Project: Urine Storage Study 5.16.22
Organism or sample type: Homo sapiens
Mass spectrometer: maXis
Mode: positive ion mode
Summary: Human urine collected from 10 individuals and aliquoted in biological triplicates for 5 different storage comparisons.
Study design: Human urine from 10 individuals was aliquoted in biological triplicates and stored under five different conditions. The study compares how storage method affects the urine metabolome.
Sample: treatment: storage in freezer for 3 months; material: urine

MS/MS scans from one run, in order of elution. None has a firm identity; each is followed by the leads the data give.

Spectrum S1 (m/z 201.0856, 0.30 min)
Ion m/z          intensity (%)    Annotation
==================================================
84.0293          6
84.0796          12               C5H10N+
85.0274          100              C4H5O2+
95.0580          7                C5H7N2+
96.0657          10
97.0733          5                C5H9N2+
98.0590          7                C5H8NO+
100.0748         43               C5H10NO+
109.0749         10               C6H9N2+
111.0419         6                C6H7O2+
114.0639         6
123.0538         6                C6H7N2O+
124.0503         24
126.0901         8                C7H12NO+
136.1114         5
138.0674         10
139.0375         9                C7H7O3+
140.0336         6                C6H6NO3+
142.0604         4
144.1029         11
155.0813         9                C7H11N2O2+
156.0627         75               C7H10NO3+
157.0698         33
158.0719         5
158.1270         7
171.0866         20
181.0709         22
182.0742         5
Best ion formula, uncertain: C8H13N2O4+. Confidence 0.54.

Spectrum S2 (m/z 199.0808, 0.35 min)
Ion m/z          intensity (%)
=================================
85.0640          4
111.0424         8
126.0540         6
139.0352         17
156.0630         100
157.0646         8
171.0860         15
Ion C7H11N4O3+, likely [M+H]+ of C7H10N4O3; structure open.

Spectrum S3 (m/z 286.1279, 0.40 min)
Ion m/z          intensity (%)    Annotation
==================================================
70.0633          5                C4H8N+
85.0269          84               C4H5O2+
100.0768         5
109.0269         13               C6H5O2+
110.0323         12
125.0218         100              C6H5O3+
127.0374         6                C6H7O3+
136.0114         16
144.1010         12               C7H14NO2+
151.0600         76               C5H11O5+
152.0626         45
153.0388         33               C4H9O6+
162.0541         8
166.0271         5
167.0554         5
180.1124         16
183.0469         5
205.0954         6
209.0423         50               C10H9O5+
227.0532         5                C10H11O6+
243.1432         7
Ion C13H20NO6+, likely [M+H]+ of C13H19NO6; structure open. Confidence 0.89.
Candidates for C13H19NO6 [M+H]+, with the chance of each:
- 5-hydroxymethyl-2-furoylcarnitine, C[N+](C)(C)CC(CC(=O)[O-])OC(=O)c1ccc(CO)o1, p=0.49
- C=C(C(=C)C(=O)OC(CC(=O)[O-])C[N+](C)(C)C)C(=O)O, p=0.07
- C[N+](C)(C)CC(O)(CC(=O)[O-])C(=O)c1ccc(CO)o1, p=0.04
- none of these, p=0.40
